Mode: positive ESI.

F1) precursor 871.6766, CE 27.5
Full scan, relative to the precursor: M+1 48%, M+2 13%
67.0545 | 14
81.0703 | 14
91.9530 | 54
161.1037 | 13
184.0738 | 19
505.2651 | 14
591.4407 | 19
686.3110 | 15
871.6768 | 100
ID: Fragments with one fitting formula: 81.0703 C6H9+, 67.0545 C5H7+. Formula: undetermined. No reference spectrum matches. tR 1119 s.

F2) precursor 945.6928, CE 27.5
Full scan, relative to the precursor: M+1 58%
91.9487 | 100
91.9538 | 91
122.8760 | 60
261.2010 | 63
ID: The ion is C61H94NaO6+. This ion alone may not settle the call. Some main peaks are unassigned, so the spectrum may be mixed. tR 1117 s.

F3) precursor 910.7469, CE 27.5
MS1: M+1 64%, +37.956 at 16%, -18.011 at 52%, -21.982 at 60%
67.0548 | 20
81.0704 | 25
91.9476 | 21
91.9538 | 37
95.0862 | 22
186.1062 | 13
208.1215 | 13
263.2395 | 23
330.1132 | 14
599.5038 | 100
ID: Tentative composition C57H100NO7+. tR 1119 s.
Peak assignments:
- 599.5038 C39H67O4+
- 263.2395 C18H31O+
- 95.0862 C7H11+
- 81.0704 C6H9+
- 67.0548 C5H7+

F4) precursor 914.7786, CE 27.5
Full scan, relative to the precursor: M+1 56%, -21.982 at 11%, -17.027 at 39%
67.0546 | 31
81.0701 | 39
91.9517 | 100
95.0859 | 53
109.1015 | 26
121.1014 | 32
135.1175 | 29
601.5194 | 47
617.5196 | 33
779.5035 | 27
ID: The ion is C57H104NO7+. This scan alone may not settle the call. Confidence 0.94. tR 1119 s.
Peak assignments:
- 617.5196 C39H69O5+
- 601.5194 C39H69O4+
- 135.1175 C10H15+
- 121.1014 C9H13+
- 109.1015 C8H13+
- 95.0859 C7H11+
- 81.0701 C6H9+
- 67.0546 C5H7+

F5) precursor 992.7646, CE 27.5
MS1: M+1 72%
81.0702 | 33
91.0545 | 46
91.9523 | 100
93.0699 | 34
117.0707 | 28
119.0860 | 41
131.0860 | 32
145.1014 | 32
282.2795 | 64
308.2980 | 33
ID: Tentative composition C65H100NO6+. What was isolated is the M+2 isotope of that ion. Confidence 0.70. tR 1116 s.

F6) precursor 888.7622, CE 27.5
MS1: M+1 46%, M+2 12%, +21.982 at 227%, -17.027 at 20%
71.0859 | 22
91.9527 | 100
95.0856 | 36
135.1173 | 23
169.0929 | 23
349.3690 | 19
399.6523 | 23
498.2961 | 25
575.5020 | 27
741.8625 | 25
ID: The ion is C55H102NO7+. This scan alone may not settle the call. Some main peaks are unassigned, so the spectrum may be mixed. tR 1117 s.

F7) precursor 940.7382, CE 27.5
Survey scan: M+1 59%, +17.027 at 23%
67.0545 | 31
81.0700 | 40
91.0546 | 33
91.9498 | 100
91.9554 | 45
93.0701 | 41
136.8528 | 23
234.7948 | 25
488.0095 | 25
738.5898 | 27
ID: Tentative composition C61H98NO6+. Some main peaks are unassigned, so the spectrum may be mixed. tR 1116 s.

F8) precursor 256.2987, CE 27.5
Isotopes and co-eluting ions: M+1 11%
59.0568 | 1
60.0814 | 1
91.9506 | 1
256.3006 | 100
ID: The ion is C17H38N+. tR 1117 s.

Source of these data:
Organism or sample type: Mus musculus
MS platform: Thermo Q Exactive Orbitrap
Sample metadata: treatment: dimethyl fumarate; medium: control diet; material: blood plasma; diet: ctrl; sample source: Plasma
Title: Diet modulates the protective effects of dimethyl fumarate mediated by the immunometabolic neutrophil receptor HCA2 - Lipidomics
